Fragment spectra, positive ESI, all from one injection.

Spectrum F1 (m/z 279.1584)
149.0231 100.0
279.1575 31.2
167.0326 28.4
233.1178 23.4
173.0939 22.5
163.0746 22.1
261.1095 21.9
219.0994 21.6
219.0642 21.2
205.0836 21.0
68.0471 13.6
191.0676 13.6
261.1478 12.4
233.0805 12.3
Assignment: Losses from the precursor: H2O to 261.1478. C16H23O4+; most likely C16H22O4 as [M+H]+. No structure assigned. Elutes at 0.2 min.

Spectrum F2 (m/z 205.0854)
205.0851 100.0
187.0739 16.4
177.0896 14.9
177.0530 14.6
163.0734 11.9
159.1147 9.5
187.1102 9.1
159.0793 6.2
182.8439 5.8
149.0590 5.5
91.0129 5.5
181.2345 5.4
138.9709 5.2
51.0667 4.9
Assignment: Losses from the precursor: H2O to 187.0739, CO to 177.0896, C2H4 to 177.0530, CH2O2 to 159.0793. The ion is C12H13O3+. Elutes at 0.3 min.

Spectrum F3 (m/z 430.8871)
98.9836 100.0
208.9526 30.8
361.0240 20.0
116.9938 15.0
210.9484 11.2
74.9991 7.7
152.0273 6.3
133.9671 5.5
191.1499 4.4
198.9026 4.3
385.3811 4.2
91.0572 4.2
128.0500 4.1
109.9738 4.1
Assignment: Reads as inorganic or metal-containing ion. Confidence 0.80. Elutes at 0.3 min.

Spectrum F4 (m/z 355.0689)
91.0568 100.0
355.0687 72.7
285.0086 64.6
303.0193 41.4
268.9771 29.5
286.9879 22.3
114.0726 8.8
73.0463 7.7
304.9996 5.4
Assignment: Reads as siloxane background ion. This scan alone may not settle the call. Confidence 0.93. Elutes at 0.5 min.

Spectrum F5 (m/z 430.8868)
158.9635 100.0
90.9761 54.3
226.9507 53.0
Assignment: Probably not a sample metabolite as such: salt cluster ion, C3H6O11S2F3Na4+. Confidence 0.92. Elutes at 0.6 min.

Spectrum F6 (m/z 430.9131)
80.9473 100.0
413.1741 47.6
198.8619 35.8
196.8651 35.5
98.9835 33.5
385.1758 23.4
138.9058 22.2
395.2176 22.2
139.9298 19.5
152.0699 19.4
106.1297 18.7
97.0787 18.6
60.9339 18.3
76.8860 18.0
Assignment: Reads as inorganic or metal-containing ion. This scan alone may not settle the call. Confidence 0.78. Elutes at 0.6 min.

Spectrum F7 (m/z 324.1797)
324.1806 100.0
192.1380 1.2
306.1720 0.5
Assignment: Losses from the precursor: C5H8O4 to 192.1380. Tentative composition C17H26NO5+. Confidence 0.83. Elutes at 0.6 min.

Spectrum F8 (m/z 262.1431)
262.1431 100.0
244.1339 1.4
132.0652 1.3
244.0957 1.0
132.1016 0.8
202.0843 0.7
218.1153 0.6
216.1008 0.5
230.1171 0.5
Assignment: Losses from the precursor: CH4O to 230.1171, C2H6O to 216.1008. Main product ions: 132.1016 C6H14NO2+, 132.0652 C5H10NO3+. Tentative composition C15H20NO3+. Elutes at 0.6 min.

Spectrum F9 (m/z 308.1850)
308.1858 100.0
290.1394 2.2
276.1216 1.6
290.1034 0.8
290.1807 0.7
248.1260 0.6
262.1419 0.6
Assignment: Losses from the precursor: C2H6O to 262.1419. Tentative composition C17H26NO4+. This scan alone may not settle the call. Elutes at 0.6 min.

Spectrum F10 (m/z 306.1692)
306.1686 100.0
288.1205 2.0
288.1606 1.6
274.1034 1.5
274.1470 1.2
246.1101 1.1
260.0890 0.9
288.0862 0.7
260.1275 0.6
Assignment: Losses from the precursor: C2H6O to 260.1275. Tentative composition C17H24NO4+. This scan alone may not settle the call. Elutes at 0.7 min.

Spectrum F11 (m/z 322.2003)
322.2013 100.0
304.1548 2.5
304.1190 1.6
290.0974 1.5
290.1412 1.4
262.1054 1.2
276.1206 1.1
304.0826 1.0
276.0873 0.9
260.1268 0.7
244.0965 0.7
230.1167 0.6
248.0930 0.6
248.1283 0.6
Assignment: Tentative composition C18H28NO4+. Elutes at 0.7 min.

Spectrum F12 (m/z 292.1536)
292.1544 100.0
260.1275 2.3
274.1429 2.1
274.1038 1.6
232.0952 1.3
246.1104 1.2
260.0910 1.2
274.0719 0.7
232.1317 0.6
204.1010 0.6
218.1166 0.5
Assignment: Losses from the precursor: H2O to 274.1429, CH4O to 260.1275, C2H6O to 246.1104, C2H4O2 to 232.1317. The ion is C16H22NO4+. This scan alone may not settle the call. Confidence 0.92. Elutes at 0.7 min.
Structure candidates for C16H21NO4 [M+H]+, most likely first: CCOC(=O)c1cc(C=CC(C)=CC(=O)OC)n(C)c1C 14% | other 86%

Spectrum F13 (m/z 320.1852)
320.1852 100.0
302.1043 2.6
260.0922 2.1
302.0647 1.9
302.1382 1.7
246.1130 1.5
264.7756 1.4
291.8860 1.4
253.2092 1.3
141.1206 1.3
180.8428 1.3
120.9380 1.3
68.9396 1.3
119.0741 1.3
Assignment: Tentative composition C18H26NO4+. This scan alone may not settle the call. Elutes at 0.7 min.

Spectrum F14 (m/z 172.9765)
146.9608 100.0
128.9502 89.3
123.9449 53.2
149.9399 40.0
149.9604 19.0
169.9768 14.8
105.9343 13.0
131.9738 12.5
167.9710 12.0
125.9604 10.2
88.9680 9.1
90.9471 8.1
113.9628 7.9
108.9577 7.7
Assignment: Reads as inorganic or metal-containing ion. Confidence 0.80. Elutes at 0.8 min.

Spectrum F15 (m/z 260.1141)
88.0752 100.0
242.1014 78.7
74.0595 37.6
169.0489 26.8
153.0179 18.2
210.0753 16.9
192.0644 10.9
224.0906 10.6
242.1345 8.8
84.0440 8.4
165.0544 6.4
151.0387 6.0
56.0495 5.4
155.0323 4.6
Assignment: Fragments with one fitting formula: 169.0489 C8H9O4+, 88.0752 C4H10NO+, 74.0595 C3H8NO+. Elutes at 0.8 min.

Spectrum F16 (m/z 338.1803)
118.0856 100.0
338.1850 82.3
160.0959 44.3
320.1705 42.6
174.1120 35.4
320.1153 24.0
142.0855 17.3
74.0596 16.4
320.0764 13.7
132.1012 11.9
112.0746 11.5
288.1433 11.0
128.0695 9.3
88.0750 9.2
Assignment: Fragments with one fitting formula: 174.1120 C8H16NO3+, 160.0959 C7H14NO3+, 118.0856 C5H12NO2+. Elutes at 0.8 min.

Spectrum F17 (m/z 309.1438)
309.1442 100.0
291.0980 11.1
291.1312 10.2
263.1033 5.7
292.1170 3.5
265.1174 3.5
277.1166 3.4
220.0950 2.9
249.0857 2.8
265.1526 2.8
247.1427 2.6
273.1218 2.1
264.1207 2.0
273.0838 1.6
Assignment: Losses from the precursor: NH3 to 292.1170, CH4O to 277.1166, 2 H2O to 273.1218, CO2 to 265.1526. Peaks explained: 292.1170 C15H18NO5+, 277.1166 C14H17N2O4+, 265.1526 C14H21N2O3+, 265.1174 C13H17N2O4+, 249.0857 C12H13N2O4+, 220.0950 C12H14NO3+. The ion is C15H21N2O5+. Elutes at 0.9 min.

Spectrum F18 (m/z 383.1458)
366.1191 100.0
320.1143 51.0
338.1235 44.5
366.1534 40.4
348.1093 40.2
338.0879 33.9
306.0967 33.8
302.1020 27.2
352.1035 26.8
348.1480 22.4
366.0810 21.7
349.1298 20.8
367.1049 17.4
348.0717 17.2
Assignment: Losses from the precursor: NH3 to 366.1191, CH5N to 352.1035, CH3NO to 338.1235, C2H7N to 338.0879. Elutes at 0.9 min.

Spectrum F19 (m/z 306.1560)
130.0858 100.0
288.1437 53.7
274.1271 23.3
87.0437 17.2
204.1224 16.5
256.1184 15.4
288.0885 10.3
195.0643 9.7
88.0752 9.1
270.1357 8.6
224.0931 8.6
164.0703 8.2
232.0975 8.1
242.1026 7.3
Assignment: Fragments with one fitting formula: 130.0858 C6H12NO2+, 88.0752 C4H10NO+, 87.0437 C4H7O2+. Elutes at 1.0 min.

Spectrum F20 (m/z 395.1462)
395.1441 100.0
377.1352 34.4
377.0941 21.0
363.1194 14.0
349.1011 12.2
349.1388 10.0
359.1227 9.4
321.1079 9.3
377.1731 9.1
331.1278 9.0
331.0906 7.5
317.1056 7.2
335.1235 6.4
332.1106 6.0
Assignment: Reads as metal adduct ion. Confidence 0.67. Elutes at 1.0 min.

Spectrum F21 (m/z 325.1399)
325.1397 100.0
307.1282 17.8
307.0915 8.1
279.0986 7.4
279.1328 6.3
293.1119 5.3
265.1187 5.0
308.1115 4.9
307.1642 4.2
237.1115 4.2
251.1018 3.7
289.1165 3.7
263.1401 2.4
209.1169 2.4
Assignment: Losses from the precursor: H2O to 307.1282, CH2O2 to 279.1328, C2H6O to 279.0986, C2H4O2 to 265.1187. C15H21N2O6+; most likely C15H20N2O6 as [M+H]+. No structure assigned. Confidence 0.77. Elutes at 1.0 min.

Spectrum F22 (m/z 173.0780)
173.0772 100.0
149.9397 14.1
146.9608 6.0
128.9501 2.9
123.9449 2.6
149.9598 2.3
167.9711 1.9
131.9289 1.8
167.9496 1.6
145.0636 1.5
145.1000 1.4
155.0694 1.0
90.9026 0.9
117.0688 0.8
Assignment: Reads as inorganic or metal-containing ion. Confidence 0.80. Elutes at 1.0 min.

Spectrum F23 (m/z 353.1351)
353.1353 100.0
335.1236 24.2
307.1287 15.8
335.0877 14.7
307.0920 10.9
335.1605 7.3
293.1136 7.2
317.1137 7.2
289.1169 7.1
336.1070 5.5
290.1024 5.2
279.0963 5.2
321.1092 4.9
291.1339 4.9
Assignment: Losses from the precursor: H2O to 335.1236, CH2O2 to 307.1287, C2H6O to 307.0920, C2H4O2 to 293.1136. Elutes at 1.0 min.

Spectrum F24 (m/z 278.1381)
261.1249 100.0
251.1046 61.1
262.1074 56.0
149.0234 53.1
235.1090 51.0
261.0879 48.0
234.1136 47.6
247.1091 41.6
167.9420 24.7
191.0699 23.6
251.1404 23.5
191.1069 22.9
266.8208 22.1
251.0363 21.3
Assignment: Tentative composition C15H20NO4+. This scan alone may not settle the call. Some main peaks are unassigned, so the spectrum may be mixed. Elutes at 1.0 min.

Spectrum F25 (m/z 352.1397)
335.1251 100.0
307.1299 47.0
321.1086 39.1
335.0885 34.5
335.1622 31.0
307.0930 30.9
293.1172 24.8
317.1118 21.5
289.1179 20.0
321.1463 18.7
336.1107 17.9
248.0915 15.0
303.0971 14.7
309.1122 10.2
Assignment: Reads as metal adduct ion. Confidence 0.62. Elutes at 1.0 min.

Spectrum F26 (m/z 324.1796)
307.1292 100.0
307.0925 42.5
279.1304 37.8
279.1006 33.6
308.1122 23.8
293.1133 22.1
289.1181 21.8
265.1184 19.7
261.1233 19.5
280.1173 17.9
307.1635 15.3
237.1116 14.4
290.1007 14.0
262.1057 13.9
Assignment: Tentative composition C17H26NO5+. Another ion of the same compound would help confirm this. Some main peaks are unassigned, so the spectrum may be mixed. Elutes at 1.1 min.

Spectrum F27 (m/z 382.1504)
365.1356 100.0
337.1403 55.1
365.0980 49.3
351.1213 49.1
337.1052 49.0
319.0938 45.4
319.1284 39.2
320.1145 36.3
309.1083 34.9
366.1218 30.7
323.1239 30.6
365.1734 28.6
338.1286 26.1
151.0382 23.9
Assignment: Reads as metal adduct ion. This scan alone may not settle the call. Confidence 0.70. Elutes at 1.1 min.

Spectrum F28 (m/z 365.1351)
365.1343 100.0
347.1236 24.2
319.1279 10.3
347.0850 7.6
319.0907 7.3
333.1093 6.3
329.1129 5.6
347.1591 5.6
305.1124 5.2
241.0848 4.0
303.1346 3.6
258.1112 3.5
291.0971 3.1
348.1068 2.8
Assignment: Reads as metal adduct ion. Confidence 0.54. Elutes at 1.1 min.

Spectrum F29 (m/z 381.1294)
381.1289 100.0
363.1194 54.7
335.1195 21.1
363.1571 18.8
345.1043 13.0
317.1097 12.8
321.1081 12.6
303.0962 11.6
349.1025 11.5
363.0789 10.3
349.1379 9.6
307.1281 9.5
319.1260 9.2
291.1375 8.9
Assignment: Losses from the precursor: CH4O to 349.1025, C2H4O2 to 321.1081, C2H2O3 to 307.1281. Assigned ions: 363.1194 C20H20NaO5+, 349.1025 C19H18NaO5+, 321.1081 C18H18NaO4+. Tentative composition C20H22NaO6+. Elutes at 1.1 min.

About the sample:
Source given for the study: environmental samples
Mass spectrometer: Q Exactive
This injection: material: deep seawater dissolved organic matter; setting: Station M, Pacific, deep water (>500 m)
Data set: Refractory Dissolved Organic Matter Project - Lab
Tags: dissolved organic matter
